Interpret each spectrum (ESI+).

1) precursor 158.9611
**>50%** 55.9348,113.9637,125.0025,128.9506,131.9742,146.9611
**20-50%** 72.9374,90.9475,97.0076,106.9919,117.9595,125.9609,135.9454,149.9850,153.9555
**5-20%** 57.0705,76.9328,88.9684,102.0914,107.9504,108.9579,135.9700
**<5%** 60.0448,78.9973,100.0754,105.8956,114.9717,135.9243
Reads as inorganic or metal-containing ion. Estimated probability 0.80. Elutes at 295 s.

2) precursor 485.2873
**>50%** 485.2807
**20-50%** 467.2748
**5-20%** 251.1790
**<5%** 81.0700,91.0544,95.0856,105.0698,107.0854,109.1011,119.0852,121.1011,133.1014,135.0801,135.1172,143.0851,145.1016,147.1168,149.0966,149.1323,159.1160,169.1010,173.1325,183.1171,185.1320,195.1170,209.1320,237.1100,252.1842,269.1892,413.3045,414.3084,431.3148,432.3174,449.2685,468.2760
Formula candidates: C22H46O9P+, score 0.60; C27H42NaO6+, score 0.31. The first would be C22H45O9P as [M+H]+. Under C22H46O9P+: fragment formulas: 467.2748 C22H44O8P+, 413.3045 C20H46O6P+, 251.1790 C19H23+, 169.1010 C13H13+, 147.1168 C11H15+, 145.1016 C11H13+, 135.1172 C10H15+, 121.1011 C9H13+, 109.1011 C8H13+, 107.0854 C8H11+, 95.0856 C7H11+, 81.0700 C6H9+. Elutes at 296 s.

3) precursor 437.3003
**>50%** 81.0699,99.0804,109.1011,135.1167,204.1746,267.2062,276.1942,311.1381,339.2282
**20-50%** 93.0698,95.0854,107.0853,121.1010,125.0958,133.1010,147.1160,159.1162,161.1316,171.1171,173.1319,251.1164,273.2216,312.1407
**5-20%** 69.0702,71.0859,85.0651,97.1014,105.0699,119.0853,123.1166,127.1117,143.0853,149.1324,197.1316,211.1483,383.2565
Formula candidates: C24H41N2O5+, score 0.64. Under C24H41N2O5+: fragments: 339.2282 C18H31N2O4+, 273.2216 C19H29O+, 267.2062 C15H27N2O2+, 211.1483 C16H19+, 204.1746 C14H22N+, 197.1316 C15H17+, 173.1319 C13H17+, 171.1171 C13H15+, 161.1316 C12H17+, 159.1162 C12H15+, 149.1324 C11H17+, 147.1160 C11H15+, 143.0853 C11H11+, 135.1167 C10H15+, 133.1010 C10H13+, 127.1117 C8H15O+, 125.0958 C8H13O+, 123.1166 C9H15+, 121.1010 C9H13+, 119.0853 C9H11+, 109.1011 C8H13+, 107.0853 C8H11+, 105.0699 C8H9+, 99.0804 C6H11O+, 97.1014 C7H13+, 95.0854 C7H11+, 93.0698 C7H9+, 85.0651 C5H9O+, 81.0699 C6H9+, 71.0859 C5H11+, 69.0702 C5H9+. Elutes at 296 s.

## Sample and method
Organism: Rattus norvegicus
Instrument: maXis
Method: C18 reverse-phase LC-MS/MS, positive polarity
Material: feces
Data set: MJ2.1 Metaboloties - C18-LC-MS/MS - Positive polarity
Keywords: MJ2.1 metabolites
MassIVE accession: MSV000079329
